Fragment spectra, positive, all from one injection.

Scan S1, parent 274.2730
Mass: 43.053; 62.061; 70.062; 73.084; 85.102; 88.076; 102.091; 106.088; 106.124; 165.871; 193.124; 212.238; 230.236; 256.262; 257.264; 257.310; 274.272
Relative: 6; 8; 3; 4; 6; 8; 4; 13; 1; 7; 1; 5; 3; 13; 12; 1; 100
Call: Composition C16H36NO2+; not identified further.

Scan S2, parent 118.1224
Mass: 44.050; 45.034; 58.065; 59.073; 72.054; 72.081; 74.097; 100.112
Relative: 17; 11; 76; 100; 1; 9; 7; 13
ann: C2H6N+ (loss of C4H10O); C2H5O+ (loss of C4H11N); C3H8N+ (loss of C3H8O); -; -; C4H10N+ (loss of C2H6O); C4H12N+ (loss of C2H4O); C6H14N+ (loss of H2O)
Call: Likely N,N-Diethylethanolamine, CCN(CC)CCO (C6H15NO, [M+H]+).
Structure candidates for C6H15NO [M+H]+, most likely first: N,N-Diethylethanolamine, CCN(CC)CCO: 80% | other: 20%

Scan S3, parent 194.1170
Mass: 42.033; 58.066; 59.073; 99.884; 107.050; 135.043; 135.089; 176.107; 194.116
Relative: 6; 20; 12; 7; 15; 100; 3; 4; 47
ann: C2H4N+ (loss of C9H12O2); C3H8N+ (loss of C8H8O2); -; -; C7H7O+ (loss of C4H9NO); C8H7O2+ (loss of C3H9N); -; -; C11H16NO2+ (precursor)
Call: Tentatively (4-carboxyphenyl)methyl-trimethylazanium, C[N+](C)(C)Cc1ccc(C(=O)O)cc1 (C11H16NO2, [M]+).
Structure candidates for C11H16NO2 [M]+, most likely first: (4-carboxyphenyl)methyl-trimethylazanium, C[N+](C)(C)Cc1ccc(C(=O)O)cc1: 56% | (3-carboxyphenyl)methyl-trimethylazanium, C[N+](C)(C)Cc1cccc(C(=O)O)c1: 6% | other: 38%

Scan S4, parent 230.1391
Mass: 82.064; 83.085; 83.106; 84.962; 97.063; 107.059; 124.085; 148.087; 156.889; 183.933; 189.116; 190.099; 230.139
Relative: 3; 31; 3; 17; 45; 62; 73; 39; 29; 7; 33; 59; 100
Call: Best ion formula, uncertain: C12H16N5+. This spectrum alone may not be enough to confirm it.

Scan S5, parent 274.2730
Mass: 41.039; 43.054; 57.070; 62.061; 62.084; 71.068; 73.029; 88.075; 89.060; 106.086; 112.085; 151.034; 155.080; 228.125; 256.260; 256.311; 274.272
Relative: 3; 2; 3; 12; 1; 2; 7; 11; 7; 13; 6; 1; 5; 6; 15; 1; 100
ann: C3H5+; C3H7+; C4H9+; C2H8NO+; -; -; C3H5O2+; C4H10NO+ (loss of C12H26O); -; C4H12NO2+ (loss of C12H24); -; -; -; -; -; -; C16H36NO2+ (precursor)
Call: Composition C16H36NO2+; not identified further.
Structure candidates, most likely first: Palmitic acid, CCCCCCCCCCCCCCCC(=O)O as [M+NH4]+: 30% | Lauryldiethanolamine, CCCCCCCCCCCCN(CCO)CCO as [M+H]+: 17% | other: 53%

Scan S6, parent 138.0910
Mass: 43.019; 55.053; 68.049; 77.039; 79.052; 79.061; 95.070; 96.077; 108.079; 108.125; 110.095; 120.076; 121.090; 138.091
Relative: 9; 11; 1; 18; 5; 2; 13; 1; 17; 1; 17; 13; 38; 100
ann: C2H3O+ (loss of C6H9N); C4H7+ (loss of C4H5NO); -; C6H5+ (loss of C2H7NO); -; -; -; -; -; -; -; -; C8H11N+•; C8H12NO+ (precursor)
Call: Likely formula C8H11NO ([M+H]+, ion C8H12NO+). A better scan would help confirm this.
Structure candidates, most likely first: 1-hydroxy-2,3,6-trimethylpyridin-1-ium, Cc1ccc(C)[n+](O)c1C as [M]+: 12% | 1-hydroxy-3,4,5-trimethylpyridin-1-ium, Cc1c[n+](O)cc(C)c1C as [M]+: 7% | 1-hydroxy-2,3,4-trimethylpyridin-1-ium, Cc1cc[n+](O)c(C)c1C as [M]+: 5% | 2,4,5-trimethyl-1-oxidopyridin-1-ium, Cc1cc(C)[n+]([O-])cc1C as [M+H]+: 4% | 2,4,6-Trimethylpyridine 1-oxide, Cc1cc(C)[n+]([O-])c(C)c1 as [M+H]+: 3% | other: 69%

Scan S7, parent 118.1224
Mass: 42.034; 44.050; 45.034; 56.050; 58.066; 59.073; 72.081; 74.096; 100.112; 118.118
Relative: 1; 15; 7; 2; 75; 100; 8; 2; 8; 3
ann: -; C2H6N+ (loss of C4H10O); C2H5O+ (loss of C4H11N); -; C3H8N+ (loss of C3H8O); -; C4H10N+ (loss of C2H6O); -; C6H14N+ (loss of H2O); -
Call: Likely N,N-Diethylethanolamine, CCN(CC)CCO (C6H15NO, [M+H]+). Likely class: Organonitrogen compounds.
Structure candidates for C6H15NO [M+H]+, most likely first: N,N-Diethylethanolamine, CCN(CC)CCO: 80% | other: 20%

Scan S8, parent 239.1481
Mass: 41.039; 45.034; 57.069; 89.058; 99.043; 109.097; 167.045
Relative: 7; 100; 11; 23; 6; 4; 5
ann: C3H5+ (loss of C7H18O6); C2H5O+ (loss of C8H18O5); C4H9+ (loss of C6H14O6); -; C5H7O2+ (loss of C5H16O4); -; -
Call: Likely pentaethylene glycol, OCCOCCOCCOCCOCCO (C10H22O6, [M+H]+).
Structure candidates for C10H22O6 [M+H]+, most likely first: pentaethylene glycol, OCCOCCOCCOCCOCCO: 80% | other: 20%

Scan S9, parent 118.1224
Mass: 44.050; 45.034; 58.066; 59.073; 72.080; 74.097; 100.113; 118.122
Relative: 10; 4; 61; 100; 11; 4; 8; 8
ann: C2H6N+ (loss of C4H10O); -; C3H8N+ (loss of C3H8O); -; C4H10N+ (loss of C2H6O); -; C6H14N+ (loss of H2O); C6H16NO+ (precursor)
Call: Likely N,N-Diethylethanolamine, CCN(CC)CCO (C6H15NO, [M+H]+). Likely class: Organonitrogen compounds.
Structure candidates for C6H15NO [M+H]+, most likely first: N,N-Diethylethanolamine, CCN(CC)CCO: 85% | other: 15%

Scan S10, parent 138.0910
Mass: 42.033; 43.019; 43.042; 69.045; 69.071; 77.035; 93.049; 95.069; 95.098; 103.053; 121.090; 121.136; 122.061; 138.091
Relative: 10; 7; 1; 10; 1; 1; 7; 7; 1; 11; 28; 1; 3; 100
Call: Best ion formula, uncertain: C8H12NO+. This spectrum alone may not be enough to confirm it.

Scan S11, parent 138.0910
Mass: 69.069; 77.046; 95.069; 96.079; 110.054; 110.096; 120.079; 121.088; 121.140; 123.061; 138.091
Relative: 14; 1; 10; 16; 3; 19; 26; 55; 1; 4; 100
ann: C5H9+ (loss of C3H3NO); -; -; -; -; C7H12N+ (loss of CO); -; C8H11N+•; -; -; C8H12NO+ (precursor)
Call: Likely formula C8H11NO ([M+H]+, ion C8H12NO+). A better scan would help confirm this.
Structure candidates for C8H11NO [M+H]+, most likely first: CC1=CCC(C=NO)=CC1: 37% | 1-hydroxy-2-prop-2-enyl-4H-pyridine, C=CCC1=CCC=CN1O: 3% | other: 60%

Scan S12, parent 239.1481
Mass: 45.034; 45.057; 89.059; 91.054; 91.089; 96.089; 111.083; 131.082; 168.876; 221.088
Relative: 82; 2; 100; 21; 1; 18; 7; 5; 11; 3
ann: C2H5O+ (loss of C8H18O5); -; C4H9O2+ (loss of C6H14O4); C7H7+ (loss of C3H16O6); -; -; -; -; -; -
Call: Tentatively pentaethylene glycol, OCCOCCOCCOCCOCCO (C10H22O6, [M+H]+). Likely class: Organooxygen compounds. A better scan would help confirm this.
Structure candidates for C10H22O6 [M+H]+, most likely first: pentaethylene glycol, OCCOCCOCCOCCOCCO: 61% | other: 39%

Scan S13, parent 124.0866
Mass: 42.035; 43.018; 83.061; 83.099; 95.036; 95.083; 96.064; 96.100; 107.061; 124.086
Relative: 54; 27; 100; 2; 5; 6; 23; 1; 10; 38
ann: C2H4N+ (loss of C4H6N2); -; C4H7N2+ (loss of C2H3N); -; -; -; -; -; -; C6H10N3+ (precursor)
Call: Best ion formula, uncertain: C6H10N3+. This spectrum alone may not be enough to confirm it.

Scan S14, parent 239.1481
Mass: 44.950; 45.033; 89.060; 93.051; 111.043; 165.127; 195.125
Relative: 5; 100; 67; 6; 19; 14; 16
ann: -; C2H5O+ (loss of C8H18O5); C4H9O2+ (loss of C6H14O4); -; C6H7O2+ (loss of C4H16O4); -; -
Call: Tentatively pentaethylene glycol, OCCOCCOCCOCCOCCO (C10H22O6, [M+H]+).
Structure candidates for C10H22O6 [M+H]+, most likely first: pentaethylene glycol, OCCOCCOCCOCCOCCO: 63% | other: 37%

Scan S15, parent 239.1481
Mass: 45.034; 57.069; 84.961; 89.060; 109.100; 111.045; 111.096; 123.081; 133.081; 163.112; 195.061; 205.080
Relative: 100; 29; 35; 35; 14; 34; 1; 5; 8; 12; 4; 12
ann: C2H5O+ (loss of C8H18O5); C4H9+ (loss of C6H14O6); -; C4H9O2+ (loss of C6H14O4); C8H13+ (loss of C2H10O6); C6H7O2+ (loss of C4H16O4); -; C8H11O+ (loss of C2H12O5); -; -; -; -
Call: Tentatively pentaethylene glycol, OCCOCCOCCOCCOCCO (C10H22O6, [M+H]+). A better scan would help confirm this.
Structure candidates for C10H22O6 [M+H]+, most likely first: pentaethylene glycol, OCCOCCOCCOCCOCCO: 61% | other: 39%

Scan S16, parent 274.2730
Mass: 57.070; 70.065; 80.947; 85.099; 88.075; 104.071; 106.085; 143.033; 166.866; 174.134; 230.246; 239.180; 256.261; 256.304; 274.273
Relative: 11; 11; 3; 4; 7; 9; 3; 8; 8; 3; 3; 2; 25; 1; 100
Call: Composition C16H36NO2+; not identified further.

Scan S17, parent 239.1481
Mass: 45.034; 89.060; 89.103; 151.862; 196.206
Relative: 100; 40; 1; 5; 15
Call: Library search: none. Tentative formulas, best first: C10H23O6+ (score 0.58, explains 70%). If right, neutral C10H22O6, [M+H]+. Under C10H23O6+: assigned ions: 89.060 C4H9O2+, 45.034 C2H5O+.

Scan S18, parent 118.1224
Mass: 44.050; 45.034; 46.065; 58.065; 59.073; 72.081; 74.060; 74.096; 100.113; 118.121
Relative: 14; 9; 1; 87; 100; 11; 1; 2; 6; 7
ann: C2H6N+ (loss of C4H10O); C2H5O+ (loss of C4H11N); -; C3H8N+ (loss of C3H8O); -; C4H10N+ (loss of C2H6O); -; -; C6H14N+ (loss of H2O); C6H16NO+ (precursor)
Call: Likely N,N-Diethylethanolamine, CCN(CC)CCO (C6H15NO, [M+H]+). Likely class: Organonitrogen compounds.
Structure candidates for C6H15NO [M+H]+, most likely first: N,N-Diethylethanolamine, CCN(CC)CCO: 80% | other: 20%

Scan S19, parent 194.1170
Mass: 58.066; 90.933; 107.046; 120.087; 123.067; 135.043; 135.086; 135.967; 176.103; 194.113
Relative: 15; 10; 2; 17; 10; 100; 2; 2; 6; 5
ann: C3H8N+ (loss of C8H8O2); -; -; -; C7H9NO+•; C8H7O2+ (loss of C3H9N); -; -; -; -
Call: Tentatively (4-carboxyphenyl)methyl-trimethylazanium, C[N+](C)(C)Cc1ccc(C(=O)O)cc1 (C11H16NO2, [M]+).
Structure candidates for C11H16NO2 [M]+, most likely first: (4-carboxyphenyl)methyl-trimethylazanium, C[N+](C)(C)Cc1ccc(C(=O)O)cc1: 55% | (3-carboxyphenyl)methyl-trimethylazanium, C[N+](C)(C)Cc1cccc(C(=O)O)c1: 6% | other: 39%

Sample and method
Sample origin: Homo sapiens
Instrument: 6545 Q-TOF LC/MS
Project: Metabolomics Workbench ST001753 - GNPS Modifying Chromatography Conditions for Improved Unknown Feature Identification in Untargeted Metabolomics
